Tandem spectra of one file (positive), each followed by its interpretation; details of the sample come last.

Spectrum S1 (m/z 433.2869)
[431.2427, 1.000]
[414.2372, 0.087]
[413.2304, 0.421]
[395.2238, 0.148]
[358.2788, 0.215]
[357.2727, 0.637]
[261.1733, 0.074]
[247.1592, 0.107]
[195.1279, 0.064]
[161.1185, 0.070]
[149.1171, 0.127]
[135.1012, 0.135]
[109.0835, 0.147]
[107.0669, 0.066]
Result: Fragments with one fitting formula: 149.1171 C7H17O3+, 135.1012 C6H15O3+. Observed at 345 s.

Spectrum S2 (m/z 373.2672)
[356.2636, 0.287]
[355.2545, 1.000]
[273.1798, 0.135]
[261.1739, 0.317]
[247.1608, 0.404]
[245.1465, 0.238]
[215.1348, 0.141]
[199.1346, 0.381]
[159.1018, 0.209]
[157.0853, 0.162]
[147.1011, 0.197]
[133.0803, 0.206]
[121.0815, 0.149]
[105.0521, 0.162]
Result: Best ion formula, uncertain: C19H37N2O5+. A better scan would help confirm this. Observed at 324 s.

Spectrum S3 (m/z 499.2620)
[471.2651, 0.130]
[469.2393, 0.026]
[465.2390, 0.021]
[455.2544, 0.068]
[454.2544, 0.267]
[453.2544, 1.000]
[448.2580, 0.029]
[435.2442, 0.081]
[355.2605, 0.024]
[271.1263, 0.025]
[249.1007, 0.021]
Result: Mass differences fit CO to 471.2651, CH2O2 to 453.2544. Observed at 282 s.

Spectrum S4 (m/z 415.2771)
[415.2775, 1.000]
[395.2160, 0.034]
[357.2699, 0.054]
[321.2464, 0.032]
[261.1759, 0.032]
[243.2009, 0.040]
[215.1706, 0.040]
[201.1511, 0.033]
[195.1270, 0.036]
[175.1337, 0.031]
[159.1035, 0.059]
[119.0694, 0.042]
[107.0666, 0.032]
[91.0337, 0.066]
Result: Fragments with one fitting formula: 119.0694 C5H11O3+. Observed at 339 s.

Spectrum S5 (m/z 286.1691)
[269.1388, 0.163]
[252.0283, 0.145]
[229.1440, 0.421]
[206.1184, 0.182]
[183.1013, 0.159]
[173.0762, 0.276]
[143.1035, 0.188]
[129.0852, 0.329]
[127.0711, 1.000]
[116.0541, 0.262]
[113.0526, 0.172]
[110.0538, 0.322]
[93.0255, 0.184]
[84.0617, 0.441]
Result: Unknown. Observed at 121 s.

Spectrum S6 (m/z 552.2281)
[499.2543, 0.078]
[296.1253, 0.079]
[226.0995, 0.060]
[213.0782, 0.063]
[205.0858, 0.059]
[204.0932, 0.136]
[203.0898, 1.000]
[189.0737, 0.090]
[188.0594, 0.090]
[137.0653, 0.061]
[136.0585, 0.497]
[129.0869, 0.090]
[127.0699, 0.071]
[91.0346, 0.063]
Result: Best ion formula, uncertain: C24H34N5O10+. A better scan would help confirm this. Estimated probability 0.72. Observed at 123 s.
Peaks: 205.0858: C12H13O3+
Structure candidates for C24H33N5O10 [M+H]+, most likely first: CC(NC(=O)C(N)CC(=O)O)C(=O)NC(Cc1ccc(O)cc1)C(=O)N1CCCC1C(=O)NC(CO)C(=O)O (34%); not listed (66%)

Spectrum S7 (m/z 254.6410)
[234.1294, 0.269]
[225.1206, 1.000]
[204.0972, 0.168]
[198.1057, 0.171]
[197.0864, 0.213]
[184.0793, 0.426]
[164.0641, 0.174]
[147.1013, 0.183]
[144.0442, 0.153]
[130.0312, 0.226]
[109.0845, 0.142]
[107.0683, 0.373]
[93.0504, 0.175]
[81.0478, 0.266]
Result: No confident match or formula. Observed at 346 s.

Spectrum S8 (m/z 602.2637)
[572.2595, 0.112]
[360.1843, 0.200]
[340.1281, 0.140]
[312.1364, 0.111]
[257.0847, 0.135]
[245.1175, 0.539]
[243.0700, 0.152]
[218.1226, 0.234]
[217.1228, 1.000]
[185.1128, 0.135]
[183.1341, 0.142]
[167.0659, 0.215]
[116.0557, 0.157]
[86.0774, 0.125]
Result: Likely formula C29H39N5O7S ([M+H]+, ion C29H40N5O7S+). A better scan would help confirm this. Estimated probability 0.91. Observed at 191 s.
Peaks: 167.0659: C4H11N2O5+; 217.1228: C14H17O2+; 243.0700: C12H11N4S+; 245.1175: C15H17O3+
Structure candidates for C29H39N5O7S [M+H]+, most likely first: CSCCC(NC(=O)C1CCC(=O)N1)C(=O)N1CCCC1C(=O)NC(Cc1ccccc1)C(=O)N1CCCC1C(=O)O (in silico) (20%); not listed (80%)

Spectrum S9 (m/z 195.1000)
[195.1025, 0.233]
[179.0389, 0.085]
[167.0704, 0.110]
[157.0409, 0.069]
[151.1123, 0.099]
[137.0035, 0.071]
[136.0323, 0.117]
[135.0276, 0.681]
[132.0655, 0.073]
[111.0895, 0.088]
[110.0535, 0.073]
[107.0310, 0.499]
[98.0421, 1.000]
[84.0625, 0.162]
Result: Not annotated. Observed at 122 s.

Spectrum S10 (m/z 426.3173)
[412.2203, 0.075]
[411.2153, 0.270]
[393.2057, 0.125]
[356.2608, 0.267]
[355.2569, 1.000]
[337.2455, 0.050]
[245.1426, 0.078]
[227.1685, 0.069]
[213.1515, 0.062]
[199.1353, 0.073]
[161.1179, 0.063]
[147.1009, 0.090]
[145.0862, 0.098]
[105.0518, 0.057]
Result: Fragments with one fitting formula: 161.1179 C8H17O3+, 145.0862 C7H13O3+. Observed at 282 s.

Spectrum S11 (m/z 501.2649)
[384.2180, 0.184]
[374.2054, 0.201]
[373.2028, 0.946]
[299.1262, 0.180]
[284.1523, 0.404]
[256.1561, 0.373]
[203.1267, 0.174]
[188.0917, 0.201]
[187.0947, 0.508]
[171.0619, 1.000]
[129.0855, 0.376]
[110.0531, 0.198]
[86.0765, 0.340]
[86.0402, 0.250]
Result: Likely formula C21H36N6O8 ([M+H]+, ion C21H37N6O8+). A better scan would help confirm this. Estimated probability 0.80. Observed at 137 s.
Peaks: 188.0917: C8H14NO4+; 256.1561: C14H18N5+; 373.2028: C11H29N6O8+

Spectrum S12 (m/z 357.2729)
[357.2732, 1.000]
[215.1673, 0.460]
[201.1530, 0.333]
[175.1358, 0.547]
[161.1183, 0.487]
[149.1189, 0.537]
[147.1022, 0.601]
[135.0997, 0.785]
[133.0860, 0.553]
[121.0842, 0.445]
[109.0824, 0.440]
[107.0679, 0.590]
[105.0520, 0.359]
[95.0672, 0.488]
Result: Fragments with one fitting formula: 147.1022 C7H15O3+, 133.0860 C6H13O3+. Observed at 338 s.

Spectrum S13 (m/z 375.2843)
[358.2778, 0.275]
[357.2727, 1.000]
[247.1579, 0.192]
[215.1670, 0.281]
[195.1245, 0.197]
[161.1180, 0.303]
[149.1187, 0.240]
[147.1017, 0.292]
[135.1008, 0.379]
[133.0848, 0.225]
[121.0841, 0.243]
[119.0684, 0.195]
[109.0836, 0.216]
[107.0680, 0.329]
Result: Mass differences fit H2O to 357.2727. Fragments with one fitting formula: 161.1180 C8H17O3+, 147.1017 C7H15O3+, 135.1008 C6H15O3+. Observed at 339 s.

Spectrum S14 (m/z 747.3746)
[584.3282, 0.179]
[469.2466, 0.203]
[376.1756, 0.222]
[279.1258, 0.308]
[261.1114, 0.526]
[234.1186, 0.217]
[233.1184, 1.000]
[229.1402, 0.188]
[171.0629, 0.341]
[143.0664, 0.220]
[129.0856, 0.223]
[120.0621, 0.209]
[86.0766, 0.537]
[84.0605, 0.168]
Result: Likely formula C39H50N6O9 ([M+H]+, ion C39H51N6O9+). A better scan would help confirm this. Estimated probability 0.80. Observed at 207 s.
Peaks: 229.1402: C8H17N6O2+; 233.1184: C14H17O3+; 234.1186: C7H16N5O4+; 261.1114: C15H17O4+; 279.1258: C18H17NO2+•

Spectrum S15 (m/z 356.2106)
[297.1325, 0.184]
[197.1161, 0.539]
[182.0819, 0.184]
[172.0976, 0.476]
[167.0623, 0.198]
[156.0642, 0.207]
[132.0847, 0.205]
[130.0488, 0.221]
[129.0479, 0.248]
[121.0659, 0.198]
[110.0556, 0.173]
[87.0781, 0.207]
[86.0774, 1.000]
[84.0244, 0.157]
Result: Unassigned. Observed at 180 s.

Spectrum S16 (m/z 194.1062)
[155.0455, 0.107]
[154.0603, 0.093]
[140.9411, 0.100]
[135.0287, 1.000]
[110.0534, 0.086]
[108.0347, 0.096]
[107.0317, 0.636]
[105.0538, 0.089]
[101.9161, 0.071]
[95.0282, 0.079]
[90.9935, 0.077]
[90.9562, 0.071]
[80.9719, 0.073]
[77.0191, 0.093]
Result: Unknown. Observed at 225 s.

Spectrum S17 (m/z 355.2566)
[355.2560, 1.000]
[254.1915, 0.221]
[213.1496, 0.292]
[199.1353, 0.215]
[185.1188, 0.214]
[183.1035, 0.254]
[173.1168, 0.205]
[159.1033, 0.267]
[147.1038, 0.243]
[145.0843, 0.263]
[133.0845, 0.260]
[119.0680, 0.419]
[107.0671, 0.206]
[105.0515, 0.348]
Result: Unassigned. Observed at 274 s.

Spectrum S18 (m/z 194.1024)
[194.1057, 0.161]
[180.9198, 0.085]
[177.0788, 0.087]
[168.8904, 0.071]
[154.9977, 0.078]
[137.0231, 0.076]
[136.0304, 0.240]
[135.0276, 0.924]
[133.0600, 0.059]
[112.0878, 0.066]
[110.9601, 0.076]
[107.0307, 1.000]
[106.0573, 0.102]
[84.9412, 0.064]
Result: Best ion formula, uncertain: C8H12N5O+. A better scan would help confirm this. Some main peaks are unassigned, so the spectrum may be mixed. Observed at 228 s.

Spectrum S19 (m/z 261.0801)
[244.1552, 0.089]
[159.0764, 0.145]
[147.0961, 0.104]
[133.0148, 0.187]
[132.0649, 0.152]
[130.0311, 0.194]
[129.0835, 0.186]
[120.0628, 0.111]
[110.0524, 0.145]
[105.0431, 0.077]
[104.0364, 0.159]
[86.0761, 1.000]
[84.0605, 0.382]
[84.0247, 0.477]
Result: Not annotated. Observed at 133 s.

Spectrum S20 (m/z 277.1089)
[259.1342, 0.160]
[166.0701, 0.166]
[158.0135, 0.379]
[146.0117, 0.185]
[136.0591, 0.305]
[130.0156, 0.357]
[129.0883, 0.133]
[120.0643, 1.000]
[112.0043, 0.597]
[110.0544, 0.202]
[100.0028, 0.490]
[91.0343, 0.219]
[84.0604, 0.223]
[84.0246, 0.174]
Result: No annotation. Observed at 125 s.

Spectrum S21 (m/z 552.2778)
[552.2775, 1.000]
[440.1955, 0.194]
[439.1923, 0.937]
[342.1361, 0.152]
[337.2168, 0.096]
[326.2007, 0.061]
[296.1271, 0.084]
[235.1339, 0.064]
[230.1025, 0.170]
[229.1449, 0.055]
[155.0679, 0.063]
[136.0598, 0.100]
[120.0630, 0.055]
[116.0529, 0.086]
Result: Best ion formula, uncertain: C27H39N5NaO6+. A better scan would help confirm this. Observed at 173 s.

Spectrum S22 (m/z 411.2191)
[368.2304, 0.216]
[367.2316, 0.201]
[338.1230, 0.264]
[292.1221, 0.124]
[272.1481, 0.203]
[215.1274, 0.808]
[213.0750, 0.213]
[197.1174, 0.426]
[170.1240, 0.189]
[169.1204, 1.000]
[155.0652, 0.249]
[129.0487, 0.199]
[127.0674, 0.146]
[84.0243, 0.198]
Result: Best ion formula, uncertain: C23H28FN4O2+. A better scan would help confirm this. Observed at 179 s.

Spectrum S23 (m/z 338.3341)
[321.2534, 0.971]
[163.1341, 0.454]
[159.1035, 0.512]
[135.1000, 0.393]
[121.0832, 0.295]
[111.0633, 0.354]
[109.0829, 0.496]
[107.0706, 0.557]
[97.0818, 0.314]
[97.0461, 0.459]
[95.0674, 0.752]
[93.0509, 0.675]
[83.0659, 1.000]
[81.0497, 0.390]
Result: Fragments with one fitting formula: 107.0706 C4H11O3+. Observed at 350 s.

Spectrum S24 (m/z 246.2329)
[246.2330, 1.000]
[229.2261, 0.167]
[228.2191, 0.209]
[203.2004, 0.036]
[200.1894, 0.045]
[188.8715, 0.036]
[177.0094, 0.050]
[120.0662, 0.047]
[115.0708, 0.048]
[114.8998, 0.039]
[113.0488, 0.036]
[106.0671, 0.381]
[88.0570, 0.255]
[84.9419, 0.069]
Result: Unknown. Observed at 212 s.

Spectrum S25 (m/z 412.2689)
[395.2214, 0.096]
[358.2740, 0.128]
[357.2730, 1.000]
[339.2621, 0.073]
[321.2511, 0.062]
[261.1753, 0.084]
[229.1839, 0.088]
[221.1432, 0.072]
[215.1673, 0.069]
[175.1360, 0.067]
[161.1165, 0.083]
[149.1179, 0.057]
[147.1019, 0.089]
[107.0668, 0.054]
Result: Fragments with one fitting formula: 149.1179 C7H17O3+, 147.1019 C7H15O3+. Observed at 344 s.

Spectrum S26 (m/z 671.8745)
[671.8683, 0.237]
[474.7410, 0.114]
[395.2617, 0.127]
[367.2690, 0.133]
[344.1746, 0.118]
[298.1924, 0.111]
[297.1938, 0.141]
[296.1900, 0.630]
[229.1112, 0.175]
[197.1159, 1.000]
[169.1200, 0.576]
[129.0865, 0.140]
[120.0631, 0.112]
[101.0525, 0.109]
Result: Not annotated. Observed at 200 s.

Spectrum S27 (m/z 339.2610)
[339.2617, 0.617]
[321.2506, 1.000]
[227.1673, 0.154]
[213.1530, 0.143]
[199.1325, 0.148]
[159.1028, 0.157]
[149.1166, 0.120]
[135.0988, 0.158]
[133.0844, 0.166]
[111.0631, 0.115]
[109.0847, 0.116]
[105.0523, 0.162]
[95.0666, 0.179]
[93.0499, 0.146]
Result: Mass differences fit H2O to 321.2506. Fragments with one fitting formula: 149.1166 C7H17O3+. Observed at 343 s.

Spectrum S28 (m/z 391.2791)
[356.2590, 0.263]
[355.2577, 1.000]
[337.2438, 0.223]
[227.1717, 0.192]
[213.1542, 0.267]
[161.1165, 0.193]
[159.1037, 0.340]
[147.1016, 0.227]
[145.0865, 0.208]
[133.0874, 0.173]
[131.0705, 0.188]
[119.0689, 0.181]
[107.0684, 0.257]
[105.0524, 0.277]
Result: Mass differences fit 2 H2O to 355.2577. Fragments with one fitting formula: 145.0865 C7H13O3+, 131.0705 C6H11O3+. Observed at 274 s.

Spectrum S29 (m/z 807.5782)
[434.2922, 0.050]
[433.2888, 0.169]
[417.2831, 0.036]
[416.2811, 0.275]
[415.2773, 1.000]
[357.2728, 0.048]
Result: Composition C48H80NaO8+; not identified further. A better scan would help confirm this. Some main peaks are unassigned, so the spectrum may be mixed. Observed at 340 s.

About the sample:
MS platform: maXis
Study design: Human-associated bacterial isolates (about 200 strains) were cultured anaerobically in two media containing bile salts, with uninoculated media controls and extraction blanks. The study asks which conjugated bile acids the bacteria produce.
Sample: extract: methanol; medium: reinforced clostridial medium with bile salts; method: polar C18 reverse phase, positive ESI, maXis Q-ToF; run type: medium control; strain: Prevotella timonensis CRIS 5C_B1; time: 72 h anaerobic incubation
Title: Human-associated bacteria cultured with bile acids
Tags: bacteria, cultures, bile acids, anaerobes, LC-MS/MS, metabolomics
